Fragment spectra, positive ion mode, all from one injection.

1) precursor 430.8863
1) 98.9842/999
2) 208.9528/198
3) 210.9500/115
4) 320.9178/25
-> Likely inorganic or metal-containing ion. It comes off at 4.8 min.

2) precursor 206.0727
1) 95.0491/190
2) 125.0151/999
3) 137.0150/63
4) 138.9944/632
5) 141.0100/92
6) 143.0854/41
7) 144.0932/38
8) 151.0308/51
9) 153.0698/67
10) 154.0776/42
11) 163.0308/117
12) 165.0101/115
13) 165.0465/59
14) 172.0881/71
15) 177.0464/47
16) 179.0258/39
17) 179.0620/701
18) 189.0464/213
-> [M+H-H2O]+ of C12H14ClNO, probably Norketamine, NC1(c2ccccc2Cl)CCCCC1=O. Likely class: Benzene and substituted derivatives. It comes off at 5.7 min.
Annotated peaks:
- 125.0151: C7H6Cl+ chlorobenzyl
- 137.0150: C8H6Cl+ (loss of C4H7N)
- 143.0854: C11H11+ (loss of CH2ClN)
- 151.0308: C9H8Cl+ (loss of C3H5N)
- 163.0308: C10H8Cl+ (loss of C2H5N)
- 165.0465: C10H10Cl+ (loss of C2H3N)
- 177.0464: C11H10Cl+ (loss of CH3N)
- 179.0620: C11H12Cl+ (loss of HCN)
- 189.0464: C12H10Cl+ (loss of NH3)
Chance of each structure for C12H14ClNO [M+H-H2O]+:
- Norketamine, NC1(c2ccccc2Cl)CCCCC1=O, p=0.84
- not listed, p=0.16

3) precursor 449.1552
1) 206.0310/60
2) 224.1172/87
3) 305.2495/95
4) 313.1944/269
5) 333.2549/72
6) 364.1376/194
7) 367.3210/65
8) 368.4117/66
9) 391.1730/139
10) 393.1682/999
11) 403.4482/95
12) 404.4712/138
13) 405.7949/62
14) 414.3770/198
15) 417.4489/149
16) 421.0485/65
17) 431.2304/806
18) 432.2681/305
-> Tentative composition C24H26NaO7+. It comes off at 5.9 min.

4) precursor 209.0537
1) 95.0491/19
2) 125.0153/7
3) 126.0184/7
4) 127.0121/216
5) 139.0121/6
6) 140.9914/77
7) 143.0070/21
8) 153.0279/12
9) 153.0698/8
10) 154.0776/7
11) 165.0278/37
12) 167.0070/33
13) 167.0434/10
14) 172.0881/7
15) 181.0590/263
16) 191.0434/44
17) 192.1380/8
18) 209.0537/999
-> Tentative composition C12H12ClO+. The selected precursor is its M+2 isotope peak. It comes off at 5.7 min.

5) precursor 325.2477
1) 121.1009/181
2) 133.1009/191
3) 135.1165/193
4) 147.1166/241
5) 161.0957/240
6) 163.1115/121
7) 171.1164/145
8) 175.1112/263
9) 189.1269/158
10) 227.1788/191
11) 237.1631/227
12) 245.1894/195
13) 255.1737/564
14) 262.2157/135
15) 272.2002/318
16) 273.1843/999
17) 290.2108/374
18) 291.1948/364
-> Tentative composition C18H33N2O3+. This spectrum alone may not be enough to confirm it. It comes off at 4.5 min.
Annotated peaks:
- 121.1009: C9H13+
- 133.1009: C10H13+
- 135.1165: C10H15+
- 147.1166: C11H15+
- 161.0957: C11H13O+
- 163.1115: C11H15O+
- 171.1164: C13H15+
- 175.1112: C12H15O+
- 227.1788: C17H23+ (loss of CH10N2O3)
- 245.1894: C17H25O+ (loss of CH8N2O2)
- 262.2157: C17H28NO+ (loss of CH5NO2)
- 272.2002: C18H26NO+ (loss of 2 H2O + NH3)
- 290.2108: C18H28NO2+ (loss of H2O + NH3)

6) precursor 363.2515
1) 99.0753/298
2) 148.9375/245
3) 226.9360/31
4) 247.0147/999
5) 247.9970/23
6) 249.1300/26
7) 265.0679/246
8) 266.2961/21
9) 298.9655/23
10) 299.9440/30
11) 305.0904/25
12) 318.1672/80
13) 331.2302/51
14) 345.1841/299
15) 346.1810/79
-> Tentative composition C22H35O4+. This scan alone may not settle the call. Some main peaks are unassigned, so the spectrum may be mixed. It comes off at 4.9 min.

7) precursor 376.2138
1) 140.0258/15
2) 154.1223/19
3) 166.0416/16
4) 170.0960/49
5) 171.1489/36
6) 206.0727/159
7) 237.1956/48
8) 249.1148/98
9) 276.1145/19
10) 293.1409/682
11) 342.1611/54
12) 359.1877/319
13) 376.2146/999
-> Ion C21H31ClN3O+, likely [M+H]+ of C21H30ClN3O; structure open. It comes off at 5.9 min.
Annotated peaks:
- 170.0960: C12H12N+
- 171.1489: C9H19N2O+
- 206.0727: C12H13ClN+
- 237.1956: C14H25N2O+
- 249.1148: C14H18ClN2+
- 293.1409: C16H22ClN2O+ (loss of C5H9N)
- 359.1877: C21H28ClN2O+ (loss of NH3)
- 376.2146: precursor

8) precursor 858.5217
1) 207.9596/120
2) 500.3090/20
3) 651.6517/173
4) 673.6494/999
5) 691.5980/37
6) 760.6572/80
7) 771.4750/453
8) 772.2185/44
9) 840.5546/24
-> The ion is C46H78NNaO10P+. This scan alone may not settle the call. Some main peaks are unassigned, so the spectrum may be mixed. It comes off at 5.1 min.

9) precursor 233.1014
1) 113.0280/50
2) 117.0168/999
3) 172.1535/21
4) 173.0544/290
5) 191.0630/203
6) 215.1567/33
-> The ion is C10H17O6+. This scan alone may not settle the call. It comes off at 4.2 min.

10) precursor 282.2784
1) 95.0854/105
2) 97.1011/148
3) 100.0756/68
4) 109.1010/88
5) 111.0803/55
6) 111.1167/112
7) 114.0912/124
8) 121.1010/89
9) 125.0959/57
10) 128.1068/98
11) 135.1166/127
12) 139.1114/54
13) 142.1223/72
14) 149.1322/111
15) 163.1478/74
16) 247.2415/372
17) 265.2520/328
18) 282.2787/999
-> Tentatively the lipid FA 18:1 amide (C18H35NO, [M+H]+). It comes off at 4.2 min.
Annotated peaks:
- 95.0854: C7H11+
- 97.1011: C7H13+
- 100.0756: C5H10NO+
- 109.1010: C8H13+
- 111.0803: C7H11O+
- 111.1167: C8H15+
- 114.0912: C6H12NO+
- 121.1010: C9H13+
- 125.0959: C8H13O+
- 128.1068: C7H14NO+
- 135.1166: C10H15+
- 139.1114: C9H15O+
- 142.1223: C8H16NO+
- 149.1322: C11H17+
- 247.2415: C18H31+ (loss of H2O + NH3)
- 265.2520: C18H33O+ (loss of NH3)
- 282.2787: precursor

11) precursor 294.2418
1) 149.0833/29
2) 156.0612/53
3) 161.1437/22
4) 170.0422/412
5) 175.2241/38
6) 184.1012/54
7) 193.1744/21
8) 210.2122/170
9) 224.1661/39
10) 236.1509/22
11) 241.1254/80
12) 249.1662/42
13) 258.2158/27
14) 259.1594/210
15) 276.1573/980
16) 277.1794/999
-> Tentative composition C18H32NO2+. Some main peaks are unassigned, so the spectrum may be mixed. It comes off at 5.1 min.

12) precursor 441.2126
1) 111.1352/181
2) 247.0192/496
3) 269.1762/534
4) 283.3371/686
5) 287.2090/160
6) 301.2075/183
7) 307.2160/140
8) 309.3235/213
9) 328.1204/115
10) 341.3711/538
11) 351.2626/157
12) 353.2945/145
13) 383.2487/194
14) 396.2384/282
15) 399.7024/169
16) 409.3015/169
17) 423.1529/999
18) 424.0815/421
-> Tentative composition C23H29N4O5+. This scan alone may not settle the call. Some main peaks are unassigned, so the spectrum may be mixed. It comes off at 4.8 min.

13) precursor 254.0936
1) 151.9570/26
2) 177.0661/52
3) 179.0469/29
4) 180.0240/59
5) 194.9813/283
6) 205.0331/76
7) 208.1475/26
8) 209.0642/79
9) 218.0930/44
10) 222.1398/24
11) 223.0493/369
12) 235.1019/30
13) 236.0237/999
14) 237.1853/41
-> The ion is C13H17ClNO2+. This scan alone may not settle the call. Some main peaks are unassigned, so the spectrum may be mixed. It comes off at 4.3 min.

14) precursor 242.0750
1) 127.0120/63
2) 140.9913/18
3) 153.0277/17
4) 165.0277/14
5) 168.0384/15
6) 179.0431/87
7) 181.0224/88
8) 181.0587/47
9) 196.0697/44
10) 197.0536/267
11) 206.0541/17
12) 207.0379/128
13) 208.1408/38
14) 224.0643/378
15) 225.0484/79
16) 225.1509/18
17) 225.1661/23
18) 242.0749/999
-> Mass differences fit NH3 to 225.0484, H2O to 224.0643, H2O + NH3 to 207.0379, CH3NO to 197.0536. Candidate ion formulas, none certain: C7H13N3NaO5+, score 0.09. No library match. It comes off at 4.1 min.

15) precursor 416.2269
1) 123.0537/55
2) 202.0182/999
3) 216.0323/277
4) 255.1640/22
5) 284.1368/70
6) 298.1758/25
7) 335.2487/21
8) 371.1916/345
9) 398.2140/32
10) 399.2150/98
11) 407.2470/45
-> The ion is C20H34NO8+. This scan alone may not settle the call. Some main peaks are unassigned, so the spectrum may be mixed. It comes off at 4.0 min.

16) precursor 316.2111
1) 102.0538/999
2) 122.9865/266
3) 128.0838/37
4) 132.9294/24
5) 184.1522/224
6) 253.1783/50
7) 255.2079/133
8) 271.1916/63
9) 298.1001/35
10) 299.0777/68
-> Tentative composition C16H30NO5+. This scan alone may not settle the call. It comes off at 4.4 min.

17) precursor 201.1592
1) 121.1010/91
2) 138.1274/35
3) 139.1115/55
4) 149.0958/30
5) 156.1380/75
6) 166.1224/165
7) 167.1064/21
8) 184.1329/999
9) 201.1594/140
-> Tentatively decanediamide, NC(=O)CCCCCCCCC(N)=O or a related isomer (C10H20N2O2, [M+H]+). Likely class: Fatty Acyls. It comes off at 3.9 min.
Annotated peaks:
- 121.1010: C9H13+ (loss of CH8N2O2)
- 139.1115: C9H15O+ (loss of CH6N2O)
- 156.1380: C9H18NO+ (loss of CH3NO)
- 166.1224: C10H16NO+ (loss of H2O + NH3)
- 184.1329: C10H18NO2+ (loss of NH3)
- 201.1594: precursor
Chance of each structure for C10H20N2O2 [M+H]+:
- decanediamide, NC(=O)CCCCCCCCC(N)=O, p=0.37
- 2-methylnonanediamide, CC(CCCCCCC(N)=O)C(N)=O, p=0.03
- not listed, p=0.60

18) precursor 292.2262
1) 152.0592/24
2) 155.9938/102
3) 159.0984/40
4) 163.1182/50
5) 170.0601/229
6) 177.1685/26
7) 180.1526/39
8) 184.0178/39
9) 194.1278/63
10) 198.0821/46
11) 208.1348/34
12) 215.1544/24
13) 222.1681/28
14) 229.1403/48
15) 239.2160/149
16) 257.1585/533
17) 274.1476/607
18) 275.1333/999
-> Tentative composition C18H30NO2+. Some main peaks are unassigned, so the spectrum may be mixed. It comes off at 6.2 min.

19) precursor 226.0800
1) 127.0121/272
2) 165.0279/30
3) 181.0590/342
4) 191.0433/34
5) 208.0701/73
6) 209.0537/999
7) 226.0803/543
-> Tentative composition C12H15ClNO+. The selected precursor is its M+2 isotope peak. It comes off at 5.6 min.

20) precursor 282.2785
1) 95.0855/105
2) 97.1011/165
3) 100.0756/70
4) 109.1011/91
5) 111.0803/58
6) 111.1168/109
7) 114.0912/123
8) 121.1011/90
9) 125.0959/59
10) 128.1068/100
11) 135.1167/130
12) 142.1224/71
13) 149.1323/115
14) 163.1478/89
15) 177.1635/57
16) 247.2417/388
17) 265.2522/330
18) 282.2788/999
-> Tentatively the lipid FA 18:1 amide (C18H35NO, [M+H]+). It comes off at 5.3 min.
Annotated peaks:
- 95.0855: C7H11+
- 97.1011: C7H13+
- 100.0756: C5H10NO+
- 109.1011: C8H13+
- 111.0803: C7H11O+
- 111.1168: C8H15+
- 114.0912: C6H12NO+
- 121.1011: C9H13+
- 125.0959: C8H13O+
- 128.1068: C7H14NO+
- 135.1167: C10H15+
- 142.1224: C8H16NO+
- 149.1323: C11H17+
- 247.2417: C18H31+ (loss of H2O + NH3)
- 265.2522: C18H33O+ (loss of NH3)
- 282.2788: precursor

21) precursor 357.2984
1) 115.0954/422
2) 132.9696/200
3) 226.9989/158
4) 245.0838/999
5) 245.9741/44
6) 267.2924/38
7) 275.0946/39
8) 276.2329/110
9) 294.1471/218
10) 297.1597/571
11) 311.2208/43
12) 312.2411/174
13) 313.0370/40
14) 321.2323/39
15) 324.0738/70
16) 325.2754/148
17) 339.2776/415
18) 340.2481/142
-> Tentative composition C21H41O4+. This scan alone may not settle the call. Some main peaks are unassigned, so the spectrum may be mixed. It comes off at 4.7 min.

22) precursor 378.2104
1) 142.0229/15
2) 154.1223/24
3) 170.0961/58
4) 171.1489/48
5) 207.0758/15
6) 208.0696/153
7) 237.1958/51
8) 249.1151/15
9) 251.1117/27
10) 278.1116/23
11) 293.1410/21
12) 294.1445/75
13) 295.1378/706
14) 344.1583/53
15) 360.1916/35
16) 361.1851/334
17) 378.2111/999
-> Mass differences fit NH3 to 361.1851. Low-mass fragments fit 171.1489 C9H19N2O+, 170.0961 C12H12N+. Candidate ion formulas, none certain: C16H29N5NaO4+, score 0.13. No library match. It comes off at 6.0 min.

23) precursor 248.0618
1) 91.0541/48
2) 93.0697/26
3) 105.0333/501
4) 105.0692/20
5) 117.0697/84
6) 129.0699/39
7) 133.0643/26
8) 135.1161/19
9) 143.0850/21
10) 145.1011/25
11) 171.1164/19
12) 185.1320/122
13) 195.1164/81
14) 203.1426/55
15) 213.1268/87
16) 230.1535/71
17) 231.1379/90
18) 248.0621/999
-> No formula scored well. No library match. It comes off at 5.9 min.

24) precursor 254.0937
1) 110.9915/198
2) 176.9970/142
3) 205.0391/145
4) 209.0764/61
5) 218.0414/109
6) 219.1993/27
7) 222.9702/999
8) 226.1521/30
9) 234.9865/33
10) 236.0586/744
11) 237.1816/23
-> The ion is C13H17ClNO2+. This scan alone may not settle the call. Some main peaks are unassigned, so the spectrum may be mixed. It comes off at 5.3 min.

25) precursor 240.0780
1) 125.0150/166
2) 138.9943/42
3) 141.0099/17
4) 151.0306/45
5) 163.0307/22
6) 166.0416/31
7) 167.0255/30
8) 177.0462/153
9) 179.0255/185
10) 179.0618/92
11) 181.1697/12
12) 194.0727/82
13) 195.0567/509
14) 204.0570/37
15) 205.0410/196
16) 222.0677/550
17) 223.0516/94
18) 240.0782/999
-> [M+H]+ of C12H14ClNO2, probably Hydroxynorketamine, NC1(c2ccccc2Cl)CCCC(O)C1=O. Likely class: Benzene and substituted derivatives. It comes off at 4.0 min.
Annotated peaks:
- 125.0150: C7H6Cl+ chlorobenzyl
- 138.9943: C7H4ClO+
- 151.0306: C9H8Cl+ (loss of C3H7NO2)
- 163.0307: C10H8Cl+ (loss of C2H7NO2)
- 166.0416: C9H9ClN+ (loss of C3H6O2)
- 167.0255: C9H8ClO+ (loss of C3H7NO)
- 177.0462: C11H10Cl+ (loss of CH5NO2)
- 179.0255: C10H8ClO+ (loss of C2H7NO)
- 179.0618: C11H12Cl+ (loss of CH3NO2)
- 194.0727: C11H13ClN+ (loss of CH2O2)
- 195.0567: C11H12ClO+ (loss of CH3NO)
- 204.0570: C12H11ClN+ (loss of 2 H2O)
- 205.0410: C12H10ClO+ (loss of H2O + NH3)
- 222.0677: C12H13ClNO+ (loss of H2O)
- 223.0516: C12H12ClO2+ (loss of NH3)
- 240.0782: precursor
Chance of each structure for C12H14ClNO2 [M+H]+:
- Hydroxynorketamine, NC1(c2ccccc2Cl)CCCC(O)C1=O, p=0.72
- 2-amino-2-(2-chlorophenyl)-5-hydroxycyclohexan-1-one, NC1(c2ccccc2Cl)CCC(O)CC1=O, p=0.05
- not listed, p=0.23

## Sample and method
Sample origin: Mus musculus
Mass spectrometer: LTQ Orbitrap Velos
Preparation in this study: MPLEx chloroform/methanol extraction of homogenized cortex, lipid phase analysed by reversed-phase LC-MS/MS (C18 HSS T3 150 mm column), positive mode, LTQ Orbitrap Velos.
This injection: method: LC-MS/MS lipidomics, positive mode, C18 150 mm; material: brain cortex; treatment: wild-type West Nile virus; strain: C57BL/6J; time: 2 days; extract: MPLEx chloroform/methanol, lipid phase
Title: Mouse cortex lipidome response to West Nile Virus
Keywords: omics, lipidomics, WNV
